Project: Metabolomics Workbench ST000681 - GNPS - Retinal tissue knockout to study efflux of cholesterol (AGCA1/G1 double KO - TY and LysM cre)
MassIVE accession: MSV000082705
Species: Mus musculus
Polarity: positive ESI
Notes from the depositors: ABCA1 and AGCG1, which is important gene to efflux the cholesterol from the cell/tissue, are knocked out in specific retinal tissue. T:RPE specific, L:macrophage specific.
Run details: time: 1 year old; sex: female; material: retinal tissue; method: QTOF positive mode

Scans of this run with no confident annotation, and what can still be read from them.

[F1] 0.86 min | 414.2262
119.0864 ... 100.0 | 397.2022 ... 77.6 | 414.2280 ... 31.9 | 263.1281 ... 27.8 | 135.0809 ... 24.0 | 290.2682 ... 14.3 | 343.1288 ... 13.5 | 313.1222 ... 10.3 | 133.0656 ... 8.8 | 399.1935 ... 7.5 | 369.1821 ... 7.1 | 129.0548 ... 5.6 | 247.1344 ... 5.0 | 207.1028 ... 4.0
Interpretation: Likely formula C24H28O5 ([M+NH4]+, ion C24H32NO5+). (p = 0.86)

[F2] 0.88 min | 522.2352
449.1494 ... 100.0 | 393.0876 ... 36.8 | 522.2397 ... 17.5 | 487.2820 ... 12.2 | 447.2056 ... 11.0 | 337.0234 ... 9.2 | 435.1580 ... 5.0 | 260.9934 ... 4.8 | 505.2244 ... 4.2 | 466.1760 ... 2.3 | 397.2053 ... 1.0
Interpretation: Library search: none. Tentative formulas, best first: C23H40NO10S+ 0.14. Neutral losses: C2H5NO2 to 447.2056.

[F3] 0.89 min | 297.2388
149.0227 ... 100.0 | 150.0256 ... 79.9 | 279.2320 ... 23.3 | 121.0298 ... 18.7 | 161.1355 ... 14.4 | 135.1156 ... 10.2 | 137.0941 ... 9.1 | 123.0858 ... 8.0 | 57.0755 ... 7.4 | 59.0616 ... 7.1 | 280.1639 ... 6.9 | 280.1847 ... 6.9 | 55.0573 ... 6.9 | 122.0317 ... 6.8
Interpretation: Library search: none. Formula: undetermined. Low-mass fragments fit 59.0616 C2H7N2+.

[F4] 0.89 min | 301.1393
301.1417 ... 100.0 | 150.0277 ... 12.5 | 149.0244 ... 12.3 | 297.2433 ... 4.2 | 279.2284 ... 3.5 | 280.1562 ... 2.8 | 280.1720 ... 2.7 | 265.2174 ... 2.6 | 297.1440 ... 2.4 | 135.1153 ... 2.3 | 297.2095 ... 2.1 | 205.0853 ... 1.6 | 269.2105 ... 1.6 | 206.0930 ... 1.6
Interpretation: Best ion formula, uncertain: C16H22NaO4+. This scan alone may not settle the call.

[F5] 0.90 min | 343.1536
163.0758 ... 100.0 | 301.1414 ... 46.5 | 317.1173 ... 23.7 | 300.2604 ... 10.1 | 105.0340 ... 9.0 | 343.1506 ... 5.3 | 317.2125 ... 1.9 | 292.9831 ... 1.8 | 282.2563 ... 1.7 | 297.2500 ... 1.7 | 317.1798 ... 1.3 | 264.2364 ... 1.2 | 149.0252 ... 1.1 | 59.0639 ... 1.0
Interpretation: [M+H]+ of C20H22O5, probably Di(propylene glycol) dibenzoate, CC(COCC(C)OC(=O)c1ccccc1)OC(=O)c1ccccc1. (p = 0.71).
Ranked candidates for C20H22O5 [M+H]+: Di(propylene glycol) dibenzoate, CC(COCC(C)OC(=O)c1ccccc1)OC(=O)c1ccccc1, p=71%; 2-(2-benzoyloxypropoxy)propyl benzoate, CC(COC(=O)c1ccccc1)OCC(C)OC(=O)c1ccccc1, p=8%; 3-(2-benzoyloxypropoxy)propyl benzoate, CC(COCCCOC(=O)c1ccccc1)OC(=O)c1ccccc1, p=4%; other, p=17%

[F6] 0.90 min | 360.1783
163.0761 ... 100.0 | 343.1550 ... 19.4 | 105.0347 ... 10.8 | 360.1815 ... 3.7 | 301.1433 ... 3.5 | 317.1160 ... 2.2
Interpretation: [M+NH4]+ of C20H22O5; a weak lead is Di(propylene glycol) dibenzoate, CC(COCC(C)OC(=O)c1ccccc1)OC(=O)c1ccccc1 or something close to it. (p = 0.58).
Ranked candidates for C20H22O5 [M+NH4]+: Di(propylene glycol) dibenzoate, CC(COCC(C)OC(=O)c1ccccc1)OC(=O)c1ccccc1, p=40%; 3-(3-benzoyloxypropoxy)propyl benzoate, O=C(OCCCOCCCOC(=O)c1ccccc1)c1ccccc1, p=8%; 2-(2-benzoyloxypropoxy)propyl benzoate, CC(COC(=O)c1ccccc1)OCC(C)OC(=O)c1ccccc1, p=4%; 2-(1-benzoyloxypropan-2-yloxy)propyl benzoate, CC(COC(=O)c1ccccc1)OC(C)COC(=O)c1ccccc1, p=3%; other, p=45%

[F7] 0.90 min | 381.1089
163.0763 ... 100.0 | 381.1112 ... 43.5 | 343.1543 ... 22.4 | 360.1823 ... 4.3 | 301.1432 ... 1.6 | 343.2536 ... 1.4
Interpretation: [M+K]+ of C20H22O5; best candidate, uncertain: Di(propylene glycol) dibenzoate, CC(COCC(C)OC(=O)c1ccccc1)OC(=O)c1ccccc1. This ion alone may not settle the call. (p = 0.52)

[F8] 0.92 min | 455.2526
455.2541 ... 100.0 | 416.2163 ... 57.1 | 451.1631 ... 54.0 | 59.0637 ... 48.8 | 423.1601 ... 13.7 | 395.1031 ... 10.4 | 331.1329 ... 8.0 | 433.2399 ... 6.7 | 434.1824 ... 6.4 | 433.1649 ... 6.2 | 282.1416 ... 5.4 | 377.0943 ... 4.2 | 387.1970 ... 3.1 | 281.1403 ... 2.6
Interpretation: Best ion formula, uncertain: C26H35N2O5+. This ion alone may not settle the call.

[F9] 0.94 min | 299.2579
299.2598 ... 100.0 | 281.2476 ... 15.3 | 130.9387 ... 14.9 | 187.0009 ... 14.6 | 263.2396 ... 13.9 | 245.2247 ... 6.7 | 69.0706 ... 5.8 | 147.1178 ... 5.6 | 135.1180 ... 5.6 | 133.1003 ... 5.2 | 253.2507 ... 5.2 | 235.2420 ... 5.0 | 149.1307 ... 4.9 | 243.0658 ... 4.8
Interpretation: Best ion formula, uncertain: C18H35O3+. This scan alone may not settle the call.

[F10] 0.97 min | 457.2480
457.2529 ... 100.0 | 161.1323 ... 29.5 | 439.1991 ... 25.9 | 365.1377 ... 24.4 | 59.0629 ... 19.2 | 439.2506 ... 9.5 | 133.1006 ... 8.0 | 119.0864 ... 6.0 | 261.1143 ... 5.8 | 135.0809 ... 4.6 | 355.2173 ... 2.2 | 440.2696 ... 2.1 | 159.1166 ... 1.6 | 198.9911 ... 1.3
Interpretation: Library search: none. Formula: undetermined. Low-mass fragments fit 161.1323 C12H17+, 159.1166 C12H15+, 119.0864 C9H11+.

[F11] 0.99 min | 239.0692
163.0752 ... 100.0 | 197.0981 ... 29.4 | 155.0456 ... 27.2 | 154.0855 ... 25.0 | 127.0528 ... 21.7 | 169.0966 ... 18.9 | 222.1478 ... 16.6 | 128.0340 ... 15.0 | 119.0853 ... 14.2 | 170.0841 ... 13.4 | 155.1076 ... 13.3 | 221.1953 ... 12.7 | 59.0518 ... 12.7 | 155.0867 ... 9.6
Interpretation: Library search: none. Formula: undetermined. Low-mass fragments fit 155.1076 C9H15O2+, 119.0853 C9H11+.

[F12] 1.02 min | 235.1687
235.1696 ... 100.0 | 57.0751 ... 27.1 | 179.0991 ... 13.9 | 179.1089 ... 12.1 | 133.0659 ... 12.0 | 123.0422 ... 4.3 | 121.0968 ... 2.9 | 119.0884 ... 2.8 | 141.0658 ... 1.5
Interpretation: [M+H]+ of C15H22O2, probably Petasol, C=C(C)C1CC2(C)C(=CC1=O)CCC(O)C2C.

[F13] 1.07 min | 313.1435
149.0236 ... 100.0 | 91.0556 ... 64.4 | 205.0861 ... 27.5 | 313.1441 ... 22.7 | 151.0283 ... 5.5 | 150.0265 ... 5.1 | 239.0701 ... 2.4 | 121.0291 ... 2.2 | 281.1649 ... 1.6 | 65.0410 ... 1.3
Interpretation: [M+H]+ of C19H20O4; probably Benzyl butyl phthalate, CCCCOC(=O)c1ccccc1C(=O)OCc1ccccc1 or a near isomer. Class: Benzene and substituted derivatives. (p = 0.81).
Ranked candidates for C19H20O4 [M+H]+: Benzyl butyl phthalate, CCCCOC(=O)c1ccccc1C(=O)OCc1ccccc1, p=45%; other, p=55%

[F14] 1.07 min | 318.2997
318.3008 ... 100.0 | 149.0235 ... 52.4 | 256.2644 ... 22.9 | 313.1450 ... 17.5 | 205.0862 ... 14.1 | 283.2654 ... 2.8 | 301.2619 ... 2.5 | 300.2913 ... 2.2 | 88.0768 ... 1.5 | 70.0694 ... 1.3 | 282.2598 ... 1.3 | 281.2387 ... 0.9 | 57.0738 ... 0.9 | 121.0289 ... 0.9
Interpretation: Ion formula C18H40NO3+; adduct and structure open.

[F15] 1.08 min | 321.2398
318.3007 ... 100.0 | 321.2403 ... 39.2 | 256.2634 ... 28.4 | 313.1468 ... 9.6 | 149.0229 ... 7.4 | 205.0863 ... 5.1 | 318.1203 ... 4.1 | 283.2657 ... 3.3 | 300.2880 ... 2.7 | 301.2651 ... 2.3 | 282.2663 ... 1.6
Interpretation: Ion formula C18H34NaO3+; adduct and structure open. This ion alone may not settle the call. Much of the strong signal is not assigned to this ion.

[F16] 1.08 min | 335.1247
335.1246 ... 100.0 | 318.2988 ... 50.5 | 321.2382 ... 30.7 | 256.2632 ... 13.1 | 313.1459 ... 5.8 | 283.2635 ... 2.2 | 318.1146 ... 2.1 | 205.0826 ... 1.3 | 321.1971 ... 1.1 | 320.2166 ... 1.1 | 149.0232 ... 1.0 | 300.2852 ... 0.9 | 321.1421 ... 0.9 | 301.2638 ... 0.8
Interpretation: Ion formula C19H20NaO4+; adduct and structure open. This ion alone may not settle the call.

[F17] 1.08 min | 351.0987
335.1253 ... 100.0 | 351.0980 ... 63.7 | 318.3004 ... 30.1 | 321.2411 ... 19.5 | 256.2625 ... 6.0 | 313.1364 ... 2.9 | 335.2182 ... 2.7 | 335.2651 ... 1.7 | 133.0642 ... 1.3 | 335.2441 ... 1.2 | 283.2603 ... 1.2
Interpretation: Ion formula C19H20KO4+; adduct and structure open. This ion alone may not settle the call. Much of the strong signal is not assigned to this ion.

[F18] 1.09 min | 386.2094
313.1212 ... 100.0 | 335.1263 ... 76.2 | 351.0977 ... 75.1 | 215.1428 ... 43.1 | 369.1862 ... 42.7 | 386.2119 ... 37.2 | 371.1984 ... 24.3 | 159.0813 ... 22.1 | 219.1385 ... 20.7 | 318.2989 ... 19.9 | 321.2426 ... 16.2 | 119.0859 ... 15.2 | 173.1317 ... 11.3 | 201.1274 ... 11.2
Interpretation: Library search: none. Formula: undetermined. Low-mass fragments fit 119.0859 C9H11+.

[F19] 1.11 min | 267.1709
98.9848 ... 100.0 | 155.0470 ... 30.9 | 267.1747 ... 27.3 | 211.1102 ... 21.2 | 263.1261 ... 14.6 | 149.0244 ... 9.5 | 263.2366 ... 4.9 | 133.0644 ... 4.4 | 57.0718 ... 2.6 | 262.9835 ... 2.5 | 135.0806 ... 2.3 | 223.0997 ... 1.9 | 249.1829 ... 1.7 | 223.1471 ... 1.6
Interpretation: [M+H]+ of C12H27O4P, probably Tributyl phosphate, CCCCOP(=O)(OCCCC)OCCCC. Class: Organic phosphoric acids and derivatives. (p = 0.89).
Ranked candidates for C12H27O4P [M+H]+: Tributyl phosphate, CCCCOP(=O)(OCCCC)OCCCC, p=89%; other, p=11%

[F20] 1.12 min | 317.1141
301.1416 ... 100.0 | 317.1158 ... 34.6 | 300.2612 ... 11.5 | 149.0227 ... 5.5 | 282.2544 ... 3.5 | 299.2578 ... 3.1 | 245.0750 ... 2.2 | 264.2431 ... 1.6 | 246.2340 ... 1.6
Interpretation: Ion formula C16H22KO4+; adduct and structure open. This scan alone may not settle the call. Much of the strong signal is not assigned to this ion.

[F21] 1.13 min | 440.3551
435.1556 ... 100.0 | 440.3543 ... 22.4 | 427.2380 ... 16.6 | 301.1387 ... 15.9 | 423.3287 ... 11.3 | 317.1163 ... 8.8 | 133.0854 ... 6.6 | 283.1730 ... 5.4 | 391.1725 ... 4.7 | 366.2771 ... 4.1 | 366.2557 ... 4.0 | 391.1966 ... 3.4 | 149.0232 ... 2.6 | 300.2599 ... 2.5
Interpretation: Best ion formula, uncertain: C22H50NO7+. This scan alone may not settle the call. Much of the strong signal is not assigned to this ion.

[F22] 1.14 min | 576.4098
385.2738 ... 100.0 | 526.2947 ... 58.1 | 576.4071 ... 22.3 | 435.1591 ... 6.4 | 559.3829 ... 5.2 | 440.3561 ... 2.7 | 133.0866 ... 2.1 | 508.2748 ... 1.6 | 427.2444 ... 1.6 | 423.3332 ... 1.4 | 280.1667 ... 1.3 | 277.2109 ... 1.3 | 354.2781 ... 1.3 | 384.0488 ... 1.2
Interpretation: Best ion formula, uncertain: C30H58NO9+. The call may need more than this one scan. Much of the strong signal is not assigned to this ion.

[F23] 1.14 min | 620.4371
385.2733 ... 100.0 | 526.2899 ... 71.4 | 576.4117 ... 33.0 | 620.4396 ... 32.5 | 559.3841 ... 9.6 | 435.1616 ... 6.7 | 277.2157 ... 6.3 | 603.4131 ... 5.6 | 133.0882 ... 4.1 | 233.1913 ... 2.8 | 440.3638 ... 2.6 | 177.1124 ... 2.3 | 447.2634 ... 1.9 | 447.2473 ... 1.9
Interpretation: Best ion formula, uncertain: C32H62NO10+. The call may need more than this one scan. Much of the strong signal is not assigned to this ion.

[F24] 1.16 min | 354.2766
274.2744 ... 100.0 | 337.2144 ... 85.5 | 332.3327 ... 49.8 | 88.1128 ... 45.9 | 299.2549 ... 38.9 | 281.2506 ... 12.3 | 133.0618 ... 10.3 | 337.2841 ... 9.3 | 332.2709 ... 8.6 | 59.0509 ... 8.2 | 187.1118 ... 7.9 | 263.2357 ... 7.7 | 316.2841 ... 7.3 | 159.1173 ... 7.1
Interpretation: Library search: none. Formula: undetermined. Low-mass fragments fit 159.1173 C12H15+, 88.1128 C5H14N+.

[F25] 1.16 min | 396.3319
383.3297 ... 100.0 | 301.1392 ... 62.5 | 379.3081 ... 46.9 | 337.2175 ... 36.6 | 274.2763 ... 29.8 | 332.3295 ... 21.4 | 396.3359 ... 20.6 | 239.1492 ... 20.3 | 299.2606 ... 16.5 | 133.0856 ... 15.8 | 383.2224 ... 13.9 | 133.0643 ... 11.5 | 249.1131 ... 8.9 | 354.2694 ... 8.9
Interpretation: Best ion formula, uncertain: C20H46NO6+. The call may need more than this one scan. Much of the strong signal is not assigned to this ion.

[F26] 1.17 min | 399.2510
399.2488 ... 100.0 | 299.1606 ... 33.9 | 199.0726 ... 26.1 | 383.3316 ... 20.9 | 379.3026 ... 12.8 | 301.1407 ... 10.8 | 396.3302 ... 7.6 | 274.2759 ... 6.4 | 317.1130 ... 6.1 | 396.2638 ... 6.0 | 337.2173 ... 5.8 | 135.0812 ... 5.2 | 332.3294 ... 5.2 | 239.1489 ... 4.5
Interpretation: [M+H]+ of C18H39O7P; best candidate, uncertain: Tri(butoxyethyl)phosphate, CCCCOCCOP(=O)(OCCOCCCC)OCCOCCCC. Class: Organic phosphoric acids and derivatives. (p = 0.56).
Ranked candidates for C18H39O7P [M+H]+: Tri(butoxyethyl)phosphate, CCCCOCCOP(=O)(OCCOCCCC)OCCOCCCC, p=68%; tris[1-(2-methylpropoxy)ethyl] phosphate, CC(C)COC(C)OP(=O)(OC(C)OCC(C)C)OC(C)OCC(C)C, p=6%; other, p=26%

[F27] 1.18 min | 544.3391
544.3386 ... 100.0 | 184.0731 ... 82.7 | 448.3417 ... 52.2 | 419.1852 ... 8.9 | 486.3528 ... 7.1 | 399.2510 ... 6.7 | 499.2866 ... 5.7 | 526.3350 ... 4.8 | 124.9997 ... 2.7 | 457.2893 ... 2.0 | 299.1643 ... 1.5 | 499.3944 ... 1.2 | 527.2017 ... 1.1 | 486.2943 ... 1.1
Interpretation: Likely formula C28H50NO7P ([M+H]+, ion C28H51NO7P+). Class: Glycerophospholipids. (p = 0.75)

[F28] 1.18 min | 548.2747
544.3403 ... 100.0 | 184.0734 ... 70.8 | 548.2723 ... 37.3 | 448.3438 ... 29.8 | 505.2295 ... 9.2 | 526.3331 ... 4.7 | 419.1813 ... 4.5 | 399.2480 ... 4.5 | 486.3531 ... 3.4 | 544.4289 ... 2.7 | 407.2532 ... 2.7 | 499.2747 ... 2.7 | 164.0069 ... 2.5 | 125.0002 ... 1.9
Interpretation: Ion formula C27H44NNaO7P+; adduct and structure open. This ion alone may not settle the call. Much of the strong signal is not assigned to this ion.

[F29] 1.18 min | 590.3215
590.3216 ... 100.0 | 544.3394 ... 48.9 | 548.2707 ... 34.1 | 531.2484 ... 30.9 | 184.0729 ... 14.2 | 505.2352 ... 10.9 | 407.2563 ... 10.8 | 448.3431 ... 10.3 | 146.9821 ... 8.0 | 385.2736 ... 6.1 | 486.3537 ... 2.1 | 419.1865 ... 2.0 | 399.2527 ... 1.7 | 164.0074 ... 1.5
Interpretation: Best ion formula, uncertain: C30H50NNaO7P+. Class: Glycerophospholipids. (p = 0.74)
